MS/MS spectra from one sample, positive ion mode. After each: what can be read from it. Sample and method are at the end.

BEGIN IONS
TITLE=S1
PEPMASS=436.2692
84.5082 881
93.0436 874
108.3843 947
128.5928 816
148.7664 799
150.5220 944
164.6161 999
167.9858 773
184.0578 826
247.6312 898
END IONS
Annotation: Best ion formula, uncertain: C24H38NO6+. This ion alone may not settle the call. Some main peaks are unassigned, so the spectrum may be mixed. RT = 6.4 min Collision energy 23.

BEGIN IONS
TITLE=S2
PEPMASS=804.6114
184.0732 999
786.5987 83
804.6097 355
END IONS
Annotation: Likely formula C44H86NO9P ([M+H]+, ion C44H87NO9P+). (p = 0.84). RT = 6.4 min Collision energy 23.
Assigned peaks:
m/z 184.0732 C5H15NO4P+
m/z 786.5987 C44H85NO8P+ (H2O lost)
m/z 804.6097 C44H87NO9P+ precursor

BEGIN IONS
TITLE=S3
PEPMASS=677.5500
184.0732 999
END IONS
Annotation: A weak lead: SM 32:1;O2, C37H75N2O6P, [M+H]+. What was isolated is the M+2 isotope of that ion. (p = 0.65). RT = 6.4 min Collision energy 23.

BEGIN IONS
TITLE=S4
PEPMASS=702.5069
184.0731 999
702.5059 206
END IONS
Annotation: [M+H]+ of PC 30:2, C38H72NO8P. This scan alone may not settle the call. (p = 0.93). RT = 6.4 min Collision energy 23.
Assigned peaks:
m/z 184.0731 C5H15NO4P+
m/z 702.5059 C38H73NO8P+ precursor

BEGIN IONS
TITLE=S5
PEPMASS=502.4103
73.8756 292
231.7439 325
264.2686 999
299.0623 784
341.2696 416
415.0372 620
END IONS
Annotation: Reads as siloxane background ion. (p = 0.95). RT = 6.4 min Collision energy 23.

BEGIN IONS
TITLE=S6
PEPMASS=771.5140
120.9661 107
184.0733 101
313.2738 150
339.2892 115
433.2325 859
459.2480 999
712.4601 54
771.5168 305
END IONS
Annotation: Best ion formula, uncertain: C40H77NaO10P+. RT = 6.4 min Collision energy 23.
Assigned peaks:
m/z 184.0733 C9H12O4+•
m/z 313.2738 C19H37O3+
m/z 339.2892 C21H39O3+
m/z 433.2325 C19H39NaO7P+
m/z 459.2480 C21H41NaO7P+
m/z 771.5168 C40H77NaO10P+ precursor

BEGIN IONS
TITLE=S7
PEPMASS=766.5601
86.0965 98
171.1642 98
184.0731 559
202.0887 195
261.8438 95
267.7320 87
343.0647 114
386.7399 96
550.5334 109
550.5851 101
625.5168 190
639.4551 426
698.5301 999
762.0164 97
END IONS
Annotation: Best ion formula, uncertain: C40H81NO10P+. This scan alone may not settle the call. RT = 6.4 min Collision energy 23.

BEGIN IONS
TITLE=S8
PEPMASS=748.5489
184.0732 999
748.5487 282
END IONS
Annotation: Likely formula C40H78NO9P ([M+H]+, ion C40H79NO9P+). This scan alone may not settle the call. (p = 0.76). RT = 6.4 min Collision energy 23.
Assigned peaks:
m/z 184.0732 C5H15NO4P+
m/z 748.5487 C40H79NO9P+ precursor

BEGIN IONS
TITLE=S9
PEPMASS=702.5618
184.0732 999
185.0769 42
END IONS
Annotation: [M+H]+ of SM 34:2;O2, C39H77N2O6P. What was isolated is the M+1 isotope of that ion. (p = 0.91) The spectrum may be mixed. RT = 6.4 min Collision energy 23.

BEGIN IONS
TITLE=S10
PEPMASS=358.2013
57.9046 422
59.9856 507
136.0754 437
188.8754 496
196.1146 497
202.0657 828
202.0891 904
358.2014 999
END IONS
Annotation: Best ion formula, uncertain: C21H28NO4+. This scan alone may not settle the call. RT = 6.4 min Collision energy 23.

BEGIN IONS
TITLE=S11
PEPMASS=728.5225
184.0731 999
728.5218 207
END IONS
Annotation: [M+H]+ of PC 32:3, C40H74NO8P. This scan alone may not settle the call. (p = 0.90). RT = 6.4 min Collision energy 23.
Assigned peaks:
m/z 184.0731 C5H15NO4P+
m/z 728.5218 C40H75NO8P+ precursor

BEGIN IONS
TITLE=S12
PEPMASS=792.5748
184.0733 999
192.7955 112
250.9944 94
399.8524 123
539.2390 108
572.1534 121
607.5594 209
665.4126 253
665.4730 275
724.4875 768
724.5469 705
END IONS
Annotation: A weak lead: PS 36:0, C42H82NO10P, [M+H]+. (p = 0.52). RT = 6.5 min Collision energy 23.
Assigned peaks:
m/z 184.0733 C5H15NO4P+
m/z 250.9944 C7H8O8P+
m/z 665.4730 C35H70O9P+
m/z 724.5469 C38H79NO9P+ (C4H4O lost)

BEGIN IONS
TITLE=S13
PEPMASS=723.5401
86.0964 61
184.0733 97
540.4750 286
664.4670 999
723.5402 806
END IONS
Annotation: A weak lead: SM 34:2;O2, C39H77N2O6P, [M+Na]+. (p = 0.54). RT = 6.5 min Collision energy 23.
Assigned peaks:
m/z 86.0964 C5H12N+
m/z 540.4750 C34H63NNaO2+
m/z 664.4670 C36H68NNaO6P+ (C3H9N lost)
m/z 723.5402 C39H77N2NaO6P+ precursor

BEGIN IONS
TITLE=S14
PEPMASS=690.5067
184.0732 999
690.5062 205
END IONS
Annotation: Likely formula C37H72NO8P ([M+H]+, ion C37H73NO8P+). This scan alone may not settle the call. (p = 0.80). RT = 6.5 min Collision energy 23.
Assigned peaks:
m/z 184.0732 C5H15NO4P+
m/z 690.5062 C37H73NO8P+ precursor

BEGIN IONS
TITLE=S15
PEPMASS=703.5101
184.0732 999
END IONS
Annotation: [M+H]+ of PC 30:2, C38H72NO8P. What was isolated is the M+1 isotope of that ion. (p = 0.93). RT = 6.5 min Collision energy 23.

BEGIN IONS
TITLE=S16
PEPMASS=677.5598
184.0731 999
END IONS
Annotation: Likely the lipid SM 32:0;O2 (C37H77N2O6P, [M+H]+). (p = 0.88). RT = 6.5 min Collision energy 23.
Assigned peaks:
m/z 184.0731 C5H15NO4P+

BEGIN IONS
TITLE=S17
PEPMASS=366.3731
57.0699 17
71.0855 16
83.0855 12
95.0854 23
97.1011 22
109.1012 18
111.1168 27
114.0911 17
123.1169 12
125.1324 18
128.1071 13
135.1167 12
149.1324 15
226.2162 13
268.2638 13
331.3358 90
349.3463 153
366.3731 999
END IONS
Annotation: A weak lead: FA 24:1 amide, C24H47NO, [M+H]+. (p = 0.51). RT = 6.5 min Collision energy 23.
Assigned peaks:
m/z 57.0699 C4H9+
m/z 71.0855 C5H11+
m/z 83.0855 C6H11+
m/z 95.0854 C7H11+
m/z 97.1011 C7H13+
m/z 109.1012 C8H13+
m/z 111.1168 C8H15+
m/z 114.0911 C6H12NO+
m/z 123.1169 C9H15+
m/z 125.1324 C9H17+
m/z 128.1071 C7H14NO+
m/z 135.1167 C10H15+
m/z 149.1324 C11H17+
m/z 226.2162 C14H28NO+
m/z 268.2638 C17H34NO+ (C7H14 lost)
m/z 331.3358 C24H43+ (H2O + NH3 lost)
m/z 349.3463 C24H45O+ (NH3 lost)
m/z 366.3731 C24H48NO+ precursor

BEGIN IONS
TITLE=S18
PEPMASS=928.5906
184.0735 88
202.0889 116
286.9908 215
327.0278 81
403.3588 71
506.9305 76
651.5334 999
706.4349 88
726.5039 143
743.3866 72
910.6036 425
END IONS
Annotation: Best ion formula, uncertain: C49H87NO13P+. (p = 0.87). RT = 6.5 min Collision energy 23.
Assigned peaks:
m/z 184.0735 C5H15NO4P+
m/z 286.9908 C9H5NO10+•

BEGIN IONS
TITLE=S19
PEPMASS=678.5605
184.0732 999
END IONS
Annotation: Likely the lipid SM 32:0;O2 (C37H77N2O6P, [M+H]+). What was isolated is the M+1 isotope of that ion. (p = 0.77) The spectrum may be mixed. RT = 6.5 min Collision energy 23.

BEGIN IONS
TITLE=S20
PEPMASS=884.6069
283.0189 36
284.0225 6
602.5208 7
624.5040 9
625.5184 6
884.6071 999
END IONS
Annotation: Ion formula C46H87NNaO13+; adduct and structure open. This ion alone may not settle the call. RT = 6.5 min Collision energy 23.

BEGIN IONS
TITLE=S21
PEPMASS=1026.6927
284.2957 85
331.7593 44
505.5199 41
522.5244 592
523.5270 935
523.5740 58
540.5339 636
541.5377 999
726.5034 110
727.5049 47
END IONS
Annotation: Best ion formula, uncertain: C52H100NO18+. Some main peaks are unassigned, so the spectrum may be mixed. RT = 6.6 min Collision energy 23.

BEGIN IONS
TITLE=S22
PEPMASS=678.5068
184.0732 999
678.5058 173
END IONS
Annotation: Likely the lipid PC 28:0 (C36H72NO8P, [M+H]+). (p = 0.72). RT = 6.6 min Collision energy 23.
Assigned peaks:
m/z 184.0732 C5H15NO4P+
m/z 678.5058 C36H73NO8P+ precursor

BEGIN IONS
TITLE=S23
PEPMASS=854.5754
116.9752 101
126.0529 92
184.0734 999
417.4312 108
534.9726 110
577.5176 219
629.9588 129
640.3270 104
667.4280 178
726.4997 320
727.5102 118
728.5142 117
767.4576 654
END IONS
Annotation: Best ion formula, uncertain: C43H85NO13P+. RT = 6.6 min Collision energy 23.

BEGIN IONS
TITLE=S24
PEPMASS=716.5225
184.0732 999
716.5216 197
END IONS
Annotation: Likely formula C39H74NO8P ([M+H]+, ion C39H75NO8P+). This scan alone may not settle the call. (p = 0.76). RT = 6.6 min Collision energy 23.
Assigned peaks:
m/z 184.0732 C5H15NO4P+
m/z 716.5216 C39H75NO8P+ precursor

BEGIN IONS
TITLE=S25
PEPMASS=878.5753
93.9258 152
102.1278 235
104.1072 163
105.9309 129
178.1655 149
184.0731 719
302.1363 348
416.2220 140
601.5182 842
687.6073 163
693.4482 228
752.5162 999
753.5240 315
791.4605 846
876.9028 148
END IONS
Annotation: Ion formula C45H85NO13P+; adduct and structure open. This ion alone may not settle the call. RT = 6.6 min Collision energy 23.

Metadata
Source: Homo sapiens
Instrument: Thermo Orbitrap Exploris 240
Treatment: mock infection
Material: cultured fibroblast cells
Time: 72 hours post infection
Strain: HFF-hTERT fibroblasts
This injection: sample source: Primary human fibroblast cells (HFF); infection status: Uninfected
Study: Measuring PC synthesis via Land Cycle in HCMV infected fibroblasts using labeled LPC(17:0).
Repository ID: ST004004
